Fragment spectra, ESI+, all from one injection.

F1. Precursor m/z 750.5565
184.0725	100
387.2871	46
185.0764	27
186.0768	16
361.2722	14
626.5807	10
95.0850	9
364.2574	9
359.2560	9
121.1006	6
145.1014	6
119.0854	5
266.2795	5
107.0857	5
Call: Low-mass fragments fit 145.1014 C11H13+, 119.0854 C9H11+, 107.0857 C8H11+. No confident formula. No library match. It comes off at 61.5 min.

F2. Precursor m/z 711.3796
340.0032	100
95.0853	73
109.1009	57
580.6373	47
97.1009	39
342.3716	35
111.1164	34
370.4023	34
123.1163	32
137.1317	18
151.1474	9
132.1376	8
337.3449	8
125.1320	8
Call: Low-mass fragments fit 132.1376 C7H18NO+, 125.1320 C9H17+, 123.1163 C9H15+, 111.1164 C8H15+, 109.1009 C8H13+, 97.1009 C7H13+, 95.0853 C7H11+. No confident formula. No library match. It comes off at 61.7 min.

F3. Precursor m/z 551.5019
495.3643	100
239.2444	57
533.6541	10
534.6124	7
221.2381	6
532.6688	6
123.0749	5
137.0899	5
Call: Ion formula C35H67O4+; adduct and structure open. This scan alone may not settle the call. It comes off at 61.7 min.

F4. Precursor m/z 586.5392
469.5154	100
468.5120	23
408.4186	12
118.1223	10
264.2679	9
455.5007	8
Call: Tentative composition C35H72NO5+. This scan alone may not settle the call. It comes off at 61.7 min.

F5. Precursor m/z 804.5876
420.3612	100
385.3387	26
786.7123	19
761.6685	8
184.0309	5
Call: Ion formula C47H83NO7P+; adduct and structure open. Class: Glycerophospholipids. This scan alone may not settle the call. It comes off at 61.8 min.

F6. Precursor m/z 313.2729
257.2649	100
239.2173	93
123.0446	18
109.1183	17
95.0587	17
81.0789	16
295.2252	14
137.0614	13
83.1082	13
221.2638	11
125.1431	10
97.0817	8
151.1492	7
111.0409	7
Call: Low-mass fragments fit 151.1492 C11H19+. No confident formula. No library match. It comes off at 61.9 min.

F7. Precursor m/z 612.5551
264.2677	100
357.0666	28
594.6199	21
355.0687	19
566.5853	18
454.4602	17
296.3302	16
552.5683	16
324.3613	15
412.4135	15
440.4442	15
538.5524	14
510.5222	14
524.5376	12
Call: Tentative composition C37H74NO5+. It comes off at 61.9 min.
Peak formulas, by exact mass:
538.5524 = C35H72NO2+ loss of C2H2O3
524.5376 = C34H70NO2+ loss of C3H4O3
510.5222 = C33H68NO2+ loss of C4H6O3
454.4602 = C29H60NO2+ loss of C8H14O3
440.4442 = C28H58NO2+ loss of C9H16O3
412.4135 = C26H54NO2+
324.3613 = C22H46N+
296.3302 = C20H42N+
264.2677 = C18H34N+

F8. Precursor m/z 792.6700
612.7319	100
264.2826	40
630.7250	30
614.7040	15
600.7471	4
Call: Ion formula C48H90NO7+; adduct and structure open. This scan alone may not settle the call. Some main peaks are unassigned, so the spectrum may be mixed. It comes off at 61.9 min.

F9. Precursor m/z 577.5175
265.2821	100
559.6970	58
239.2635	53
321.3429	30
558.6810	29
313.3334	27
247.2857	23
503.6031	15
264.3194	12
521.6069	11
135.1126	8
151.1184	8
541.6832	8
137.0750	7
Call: Ion formula C37H69O4+; adduct and structure open. This scan alone may not settle the call. It comes off at 62.0 min.

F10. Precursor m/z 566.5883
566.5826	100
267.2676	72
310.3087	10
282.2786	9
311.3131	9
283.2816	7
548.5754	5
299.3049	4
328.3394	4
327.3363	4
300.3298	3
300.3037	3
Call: Ranked ion formulas (unconfirmed): C37H76NO2+ (60% of fragment height). If right, neutral C37H75NO2, [M+H]+. Under C37H76NO2+: peaks explained: 548.5754 C37H74NO+, 310.3087 C20H40NO+, 282.2786 C18H36NO+, 267.2676 C18H35O+. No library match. It comes off at 62.0 min.

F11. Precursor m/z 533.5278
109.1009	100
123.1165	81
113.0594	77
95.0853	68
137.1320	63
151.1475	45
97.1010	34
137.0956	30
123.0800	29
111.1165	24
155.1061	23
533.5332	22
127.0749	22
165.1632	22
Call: Ion C36H69O2+, likely [M+H]+ of C36H68O2; structure open. It comes off at 62.1 min.
Peak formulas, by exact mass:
533.5332 = precursor
165.1632 = C12H21+
155.1061 = C9H15O2+
151.1475 = C11H19+
137.1320 = C10H17+
137.0956 = C9H13O+
127.0749 = C7H11O2+
123.1165 = C9H15+
123.0800 = C8H11O+
113.0594 = C6H9O2+
111.1165 = C8H15+
109.1009 = C8H13+
97.1010 = C7H13+
95.0853 = C7H11+

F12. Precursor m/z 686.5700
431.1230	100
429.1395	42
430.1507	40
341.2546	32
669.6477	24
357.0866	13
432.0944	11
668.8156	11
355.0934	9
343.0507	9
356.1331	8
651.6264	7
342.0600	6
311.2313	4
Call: Ion formula C43H76NO5+; adduct and structure open. This scan alone may not settle the call. Some main peaks are unassigned, so the spectrum may be mixed. It comes off at 62.2 min.

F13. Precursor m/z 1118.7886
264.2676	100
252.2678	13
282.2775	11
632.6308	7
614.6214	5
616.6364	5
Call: Tentatively CCCCCCCCCCCCCC=CC(O)C(COC1OC(CO)C(OC2OC(CO)C(OC3OC(CO)C(O)C(O)C3O)C(O)C2O)C(O)C1O)NC(=O)CCCCCCCCCCCCCCCCCCCCCCC or a related isomer (C60H113NO18, [M+H-H2O]+). Class: Sphingolipids. It comes off at 62.2 min.
Candidates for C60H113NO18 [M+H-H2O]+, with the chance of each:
0.13 CCCCCCCCCCCCCC=CC(O)C(COC1OC(CO)C(OC2OC(CO)C(OC3OC(CO)C(O)C(O)C3O)C(O)C2O)C(O)C1O)NC(=O)CCCCCCCCCCCCCCCCCCCCCCC
0.07 CCCCCCCCCCCCCC=CC(O)C(COC1OC(CO)C(O)C(OC2OC(CO)C(O)C(O)C2O)C1OC1OC(CO)C(O)C(O)C1O)NC(=O)CCCCCCCCCCCCCCCCCCCCCCC
0.06 CCCCCCCCCCCCCC=CC(O)C(COC1OC(COC2OC(CO)C(OC3OC(CO)C(O)C(O)C3O)C(O)C2O)C(O)C(O)C1O)NC(=O)CCCCCCCCCCCCCCCCCCCCCCC
0.06 iGb3Cer d18:1/24:0, CCCCCCCCCCCCCC=CC(O)C(COC1OC(CO)C(OC2OC(CO)C(O)C(OC3OC(CO)C(O)C(O)C3O)C2O)C(O)C1O)NC(=O)CCCCCCCCCCCCCCCCCCCCCCC
0.68 none of these
Peak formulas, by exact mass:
632.6308 = C42H82NO2+
616.6364 = C42H82NO+
282.2775 = C18H36NO+
264.2676 = C18H34N+
252.2678 = C17H34N+

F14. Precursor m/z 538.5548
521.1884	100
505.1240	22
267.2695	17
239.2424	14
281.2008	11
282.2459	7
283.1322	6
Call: Tentative composition C35H72NO2+. This scan alone may not settle the call. It comes off at 62.3 min.

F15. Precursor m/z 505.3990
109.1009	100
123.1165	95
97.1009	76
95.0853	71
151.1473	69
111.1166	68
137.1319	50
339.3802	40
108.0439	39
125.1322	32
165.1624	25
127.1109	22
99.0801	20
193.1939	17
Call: Low-mass fragments fit 137.1319 C10H17+, 125.1322 C9H17+, 123.1165 C9H15+, 111.1166 C8H15+, 109.1009 C8H13+, 97.1009 C7H13+, 95.0853 C7H11+. Ranked ion formulas (unconfirmed): C30H53N2O4+ (92% of fragment height). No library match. It comes off at 62.3 min.

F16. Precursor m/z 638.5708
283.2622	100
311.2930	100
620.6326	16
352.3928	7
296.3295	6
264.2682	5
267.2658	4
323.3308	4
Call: Tentative composition C39H76NO5+. This scan alone may not settle the call. It comes off at 62.3 min.
Peak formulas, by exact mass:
352.3928 = C24H50N+
323.3308 = C22H43O+
311.2930 = C20H39O2+
296.3295 = C20H42N+
283.2622 = C18H35O2+
267.2658 = C18H35O+
264.2682 = C18H34N+

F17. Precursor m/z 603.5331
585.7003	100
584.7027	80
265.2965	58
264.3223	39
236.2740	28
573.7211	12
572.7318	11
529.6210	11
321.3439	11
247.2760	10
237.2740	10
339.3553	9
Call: Tentative composition C39H71O4+. Some main peaks are unassigned, so the spectrum may be mixed. It comes off at 62.4 min.

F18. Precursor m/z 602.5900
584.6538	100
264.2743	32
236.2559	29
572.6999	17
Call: Ion formula C40H76NO2+; adduct and structure open. This scan alone may not settle the call. Some main peaks are unassigned, so the spectrum may be mixed. It comes off at 62.4 min.

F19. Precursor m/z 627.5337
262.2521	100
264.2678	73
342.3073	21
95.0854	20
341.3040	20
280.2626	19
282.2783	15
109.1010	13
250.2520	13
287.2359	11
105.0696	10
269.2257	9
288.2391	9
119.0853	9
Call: Tentative composition C41H71O4+. The call may need more than this one scan. Some main peaks are unassigned, so the spectrum may be mixed. It comes off at 62.5 min.

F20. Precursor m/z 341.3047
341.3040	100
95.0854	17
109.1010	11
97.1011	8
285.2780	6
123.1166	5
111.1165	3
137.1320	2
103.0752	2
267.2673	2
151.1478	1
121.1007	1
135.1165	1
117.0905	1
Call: Ion C21H41O3+, likely [M+H]+ of C21H40O3; structure open. It comes off at 62.6 min.
Peak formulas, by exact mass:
341.3040 = precursor
285.2780 = C18H37O2+ loss of C3H4O
267.2673 = C18H35O+ loss of C3H6O2
151.1478 = C11H19+ loss of C10H22O3
137.1320 = C10H17+
135.1165 = C10H15+
123.1166 = C9H15+
121.1007 = C9H13+
117.0905 = C6H13O2+
111.1165 = C8H15+
109.1010 = C8H13+
103.0752 = C5H11O2+
97.1011 = C7H13+
95.0854 = C7H11+

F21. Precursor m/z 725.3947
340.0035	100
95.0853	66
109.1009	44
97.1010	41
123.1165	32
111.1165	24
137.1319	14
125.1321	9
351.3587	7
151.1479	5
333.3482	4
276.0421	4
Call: Low-mass fragments fit 151.1479 C11H19+, 125.1321 C9H17+, 123.1165 C9H15+, 111.1165 C8H15+, 109.1009 C8H13+, 97.1010 C7H13+, 95.0853 C7H11+. No confident formula. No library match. It comes off at 62.6 min.

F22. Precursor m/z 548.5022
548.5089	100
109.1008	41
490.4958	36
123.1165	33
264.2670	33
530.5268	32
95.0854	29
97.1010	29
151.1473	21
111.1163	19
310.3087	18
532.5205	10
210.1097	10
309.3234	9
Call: Probably Cer 35:3;O2, C35H65NO3, as [M+H]+. It comes off at 62.7 min.
Peak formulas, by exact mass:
548.5089 = precursor
490.4958 = C33H64NO+ loss of C2H2O2
310.3087 = C20H40NO+
264.2670 = C18H34N+
151.1473 = C11H19+
123.1165 = C9H15+
111.1163 = C8H15+
109.1008 = C8H13+
97.1010 = C7H13+
95.0854 = C7H11+

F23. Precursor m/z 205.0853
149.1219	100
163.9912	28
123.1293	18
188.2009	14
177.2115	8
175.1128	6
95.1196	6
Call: Ion formula C12H13O3+; adduct and structure open. This scan alone may not settle the call. Some main peaks are unassigned, so the spectrum may be mixed. It comes off at 62.9 min.

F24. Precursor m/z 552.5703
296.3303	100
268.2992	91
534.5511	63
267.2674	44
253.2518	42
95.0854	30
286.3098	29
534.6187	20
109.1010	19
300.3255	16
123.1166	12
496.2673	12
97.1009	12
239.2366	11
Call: Ion C36H74NO2+, likely [M+H]+ of C36H73NO2; structure open. It comes off at 62.9 min.
Candidates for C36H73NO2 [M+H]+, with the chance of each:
0.06 N-(1-hydroxyoctadecan-2-yl)octadecanamide, CCCCCCCCCCCCCCCCCC(=O)NC(CO)CCCCCCCCCCCCCCCC
0.05 N-hydroxy-N-octadecyloctadecanamide, CCCCCCCCCCCCCCCCCCN(O)C(=O)CCCCCCCCCCCCCCCCC
0.89 none of these
Peak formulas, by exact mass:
300.3255 = C19H42NO+
296.3303 = C20H42N+
286.3098 = C18H40NO+
268.2992 = C18H38N+
267.2674 = C18H35O+
253.2518 = C17H33O+
239.2366 = C16H31O+
123.1166 = C9H15+
109.1010 = C8H13+
97.1009 = C7H13+
95.0854 = C7H11+

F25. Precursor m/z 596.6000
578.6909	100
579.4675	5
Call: Ion formula C38H78NO3+; adduct and structure open. This scan alone may not settle the call. Some main peaks are unassigned, so the spectrum may be mixed. It comes off at 63.0 min.

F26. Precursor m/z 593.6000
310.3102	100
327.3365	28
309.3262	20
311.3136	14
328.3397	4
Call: Tentatively CCCCCCCCCCCCCCCCCC(=O)NCCNC(=O)CCCCCCCCCCCCCCCCC or a related isomer (C38H76N2O2, [M+H]+). Class: Fatty Acyls. It comes off at 63.1 min.
Candidates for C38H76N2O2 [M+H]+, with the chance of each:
0.44 CCCCCCCCCCCCCCCCCC(=O)NCCNC(=O)CCCCCCCCCCCCCCCCC
0.56 none of these
Peak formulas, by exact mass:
327.3365 = C20H43N2O+
310.3102 = C20H40NO+
309.3262 = C20H41N2+

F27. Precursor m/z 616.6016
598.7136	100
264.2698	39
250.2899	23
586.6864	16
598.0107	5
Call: Ion formula C41H78NO2+; adduct and structure open. This scan alone may not settle the call. Some main peaks are unassigned, so the spectrum may be mixed. It comes off at 63.3 min.

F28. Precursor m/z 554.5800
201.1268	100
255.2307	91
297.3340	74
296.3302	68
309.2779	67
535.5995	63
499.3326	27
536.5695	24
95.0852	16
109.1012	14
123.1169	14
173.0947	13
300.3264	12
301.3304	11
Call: Losses from the precursor: H2O to 536.5695. Low-mass fragments fit 123.1169 C9H15+, 109.1012 C8H13+, 95.0852 C7H11+. No confident formula. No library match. It comes off at 63.3 min.

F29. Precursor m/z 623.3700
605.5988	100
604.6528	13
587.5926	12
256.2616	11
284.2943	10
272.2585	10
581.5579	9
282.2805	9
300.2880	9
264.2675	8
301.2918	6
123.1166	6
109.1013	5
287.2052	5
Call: Low-mass fragments fit 123.1166 C9H15+, 109.1013 C8H13+. No confident formula. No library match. It comes off at 63.3 min.

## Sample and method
Species: Homo sapiens
MS platform: LTQ Orbitrap Velos
Sample metadata: material: primary lung fibroblasts; method: lipidomics LC-MS/MS, HSST3 column, positive mode; time: 0 h; treatment: icMERS-CoV infection
Study: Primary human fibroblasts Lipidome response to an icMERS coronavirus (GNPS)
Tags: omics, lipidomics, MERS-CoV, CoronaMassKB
